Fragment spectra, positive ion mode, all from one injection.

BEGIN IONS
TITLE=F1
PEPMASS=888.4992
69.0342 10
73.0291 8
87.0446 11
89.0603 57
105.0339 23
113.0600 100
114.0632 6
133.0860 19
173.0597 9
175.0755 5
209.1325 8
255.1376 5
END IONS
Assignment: Fragments with one fitting formula: 89.0603 C4H9O2+, 87.0446 C4H7O2+, 73.0291 C3H5O2+. Often a marker: 89.0603 (polyethylene glycol unit); isomers are possible. It comes off at 17.0 min.

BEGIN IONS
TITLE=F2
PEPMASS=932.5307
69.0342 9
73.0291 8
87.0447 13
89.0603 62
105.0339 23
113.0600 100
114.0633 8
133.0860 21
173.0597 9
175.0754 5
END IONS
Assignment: Fragments with one fitting formula: 89.0603 C4H9O2+, 87.0447 C4H7O2+, 73.0291 C3H5O2+. Often a marker: 89.0603 (polyethylene glycol unit); isomers are possible. It comes off at 17.1 min.

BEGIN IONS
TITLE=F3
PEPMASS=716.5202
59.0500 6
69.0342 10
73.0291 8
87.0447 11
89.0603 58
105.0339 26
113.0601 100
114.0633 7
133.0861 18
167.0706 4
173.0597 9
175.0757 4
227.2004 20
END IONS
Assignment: Tentative composition C35H74NO13+. It comes off at 17.1 min.
Assigned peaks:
- 227.2004: C14H27O2+
- 175.0757: C11H11O2+
- 167.0706: C9H11O3+
- 113.0601: C6H9O2+
- 105.0339: C7H5O+
- 89.0603: C4H9O2+
- 87.0447: C4H7O2+
- 73.0291: C3H5O2+
- 69.0342: C4H5O+
- 59.0500: C3H7O+
Possible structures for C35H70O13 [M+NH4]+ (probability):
- CCCCCCCCCCCC(=O)OCCOCCOCCOCCOCCOCCOCCOCCOCCOCCOCCOC (0.37)
- other (0.63)

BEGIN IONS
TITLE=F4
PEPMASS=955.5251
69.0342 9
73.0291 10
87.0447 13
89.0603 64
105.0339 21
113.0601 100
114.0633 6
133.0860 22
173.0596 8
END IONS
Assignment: Tentatively COC1CCC(OC2C(C)C(C3CCC(C4CCC(C5(C)OC6(OC(CC7OC(O)(C(O)C(=O)O)C(C)C(O)C7(C)OC)CC(OC)C6C)C(C)C5OC)O4)O3)OC(C)(O)C2C)OC1C or a related isomer (C47H80O18, [M+Na]+). This spectrum alone may not be enough to confirm it. It comes off at 17.1 min.
Assigned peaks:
- 113.0601: C6H9O2+
- 105.0339: C7H5O+
- 89.0603: C4H9O2+
- 87.0447: C4H7O2+
- 73.0291: C3H5O2+
- 69.0342: C4H5O+
Possible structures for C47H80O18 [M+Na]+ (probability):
- COC1CCC(OC2C(C)C(C3CCC(C4CCC(C5(C)OC6(OC(CC7OC(O)(C(O)C(=O)O)C(C)C(O)C7(C)OC)CC(OC)C6C)C(C)C5OC)O4)O3)OC(C)(O)C2C)OC1C (0.28)
- COC1CCC(OC2C(C)C(C3CCC(C4CCC(C5(C)OC6(OC(CC7OC(O)(C(O)C(=O)O)C(C)C(OC)C7(C)O)CC(OC)C6C)C(C)C5OC)O4)O3)OC(C)(O)C2C)OC1C (0.14)
- other (0.58)

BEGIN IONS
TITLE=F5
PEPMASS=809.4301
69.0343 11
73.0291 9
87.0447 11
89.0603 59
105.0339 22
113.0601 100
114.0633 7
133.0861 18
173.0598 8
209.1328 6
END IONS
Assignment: Fragments with one fitting formula: 89.0603 C4H9O2+, 87.0447 C4H7O2+, 73.0291 C3H5O2+. Often a marker: 89.0603 (polyethylene glycol unit); isomers are possible. It comes off at 17.1 min.

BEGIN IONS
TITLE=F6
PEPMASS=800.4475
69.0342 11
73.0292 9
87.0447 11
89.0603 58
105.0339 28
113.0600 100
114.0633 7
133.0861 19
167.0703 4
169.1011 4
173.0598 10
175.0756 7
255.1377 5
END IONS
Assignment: Fragments with one fitting formula: 89.0603 C4H9O2+, 87.0447 C4H7O2+, 73.0292 C3H5O2+. Often a marker: 89.0603 (polyethylene glycol unit); isomers are possible. It comes off at 17.2 min.

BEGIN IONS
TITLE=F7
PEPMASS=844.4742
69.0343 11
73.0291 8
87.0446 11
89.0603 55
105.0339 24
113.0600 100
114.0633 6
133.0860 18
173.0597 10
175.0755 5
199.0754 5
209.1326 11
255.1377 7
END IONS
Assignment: Fragments with one fitting formula: 89.0603 C4H9O2+, 87.0446 C4H7O2+, 73.0291 C3H5O2+. Often a marker: 89.0603 (polyethylene glycol unit); isomers are possible. It comes off at 17.2 min.

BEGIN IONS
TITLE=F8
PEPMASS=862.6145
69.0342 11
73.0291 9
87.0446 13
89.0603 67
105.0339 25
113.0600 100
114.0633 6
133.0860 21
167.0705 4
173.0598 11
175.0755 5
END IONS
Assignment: Fragments with one fitting formula: 89.0603 C4H9O2+, 87.0446 C4H7O2+, 73.0291 C3H5O2+. Often a marker: 89.0603 (polyethylene glycol unit); isomers are possible. It comes off at 17.2 min.

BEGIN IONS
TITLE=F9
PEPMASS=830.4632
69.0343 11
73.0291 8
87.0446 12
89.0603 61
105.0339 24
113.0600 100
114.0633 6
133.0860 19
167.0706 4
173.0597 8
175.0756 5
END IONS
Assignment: Fragments with one fitting formula: 89.0603 C4H9O2+, 87.0446 C4H7O2+, 73.0291 C3H5O2+. Often a marker: 89.0603 (polyethylene glycol unit); isomers are possible. It comes off at 17.2 min.

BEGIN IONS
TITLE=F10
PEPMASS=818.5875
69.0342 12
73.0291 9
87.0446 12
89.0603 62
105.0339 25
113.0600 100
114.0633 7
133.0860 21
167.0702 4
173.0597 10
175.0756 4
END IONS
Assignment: Fragments with one fitting formula: 89.0603 C4H9O2+, 87.0446 C4H7O2+, 73.0291 C3H5O2+. Often a marker: 89.0603 (polyethylene glycol unit); isomers are possible. It comes off at 17.2 min.

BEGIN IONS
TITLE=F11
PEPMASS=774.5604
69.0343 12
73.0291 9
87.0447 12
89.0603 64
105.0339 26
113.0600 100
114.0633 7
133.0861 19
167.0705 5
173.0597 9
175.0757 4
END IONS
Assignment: Fragments with one fitting formula: 89.0603 C4H9O2+, 87.0447 C4H7O2+, 73.0291 C3H5O2+. Often a marker: 89.0603 (polyethylene glycol unit); isomers are possible. It comes off at 17.2 min.

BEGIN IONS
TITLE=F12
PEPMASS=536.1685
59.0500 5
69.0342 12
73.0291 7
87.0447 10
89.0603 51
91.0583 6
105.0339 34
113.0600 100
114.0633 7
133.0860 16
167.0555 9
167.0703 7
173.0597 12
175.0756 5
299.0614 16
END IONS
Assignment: Fragments with one fitting formula: 89.0603 C4H9O2+, 87.0447 C4H7O2+, 73.0291 C3H5O2+, 59.0500 C3H7O+. Often a marker: 89.0603 (polyethylene glycol unit); isomers are possible. It comes off at 17.2 min.

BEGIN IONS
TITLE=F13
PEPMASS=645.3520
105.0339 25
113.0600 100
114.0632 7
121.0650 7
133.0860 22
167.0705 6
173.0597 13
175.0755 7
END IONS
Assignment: Ranked ion formulas (unconfirmed): C32H53O13+ (score 0.12, explains 92%). It comes off at 17.2 min.

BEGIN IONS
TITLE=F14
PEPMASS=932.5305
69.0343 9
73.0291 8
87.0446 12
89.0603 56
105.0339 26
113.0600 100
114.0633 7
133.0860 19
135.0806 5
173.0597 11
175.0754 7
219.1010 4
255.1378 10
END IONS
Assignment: Fragments with one fitting formula: 89.0603 C4H9O2+, 87.0446 C4H7O2+, 73.0291 C3H5O2+. Often a marker: 89.0603 (polyethylene glycol unit); isomers are possible. It comes off at 17.3 min.

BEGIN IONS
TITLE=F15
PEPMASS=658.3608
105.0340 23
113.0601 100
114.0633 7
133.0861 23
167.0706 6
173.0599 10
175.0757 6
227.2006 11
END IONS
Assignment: Ranked ion formulas (unconfirmed): C36H52NO10+ (score 0.20, explains 89%). It comes off at 17.3 min.

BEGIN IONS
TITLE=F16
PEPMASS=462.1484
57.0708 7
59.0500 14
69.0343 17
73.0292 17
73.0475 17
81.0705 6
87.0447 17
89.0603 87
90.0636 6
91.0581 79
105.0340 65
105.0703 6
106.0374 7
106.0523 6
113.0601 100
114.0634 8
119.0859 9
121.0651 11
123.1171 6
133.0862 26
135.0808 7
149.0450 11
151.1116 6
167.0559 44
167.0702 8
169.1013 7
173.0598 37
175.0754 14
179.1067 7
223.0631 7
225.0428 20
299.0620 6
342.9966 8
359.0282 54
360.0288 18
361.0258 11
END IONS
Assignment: Likely siloxane background ion. A better scan would help confirm this. It comes off at 17.3 min.

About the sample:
Sample origin: Theonella swinhoei
Acquired on: Q Exactive
This injection: strain: yellow chemotype
Title: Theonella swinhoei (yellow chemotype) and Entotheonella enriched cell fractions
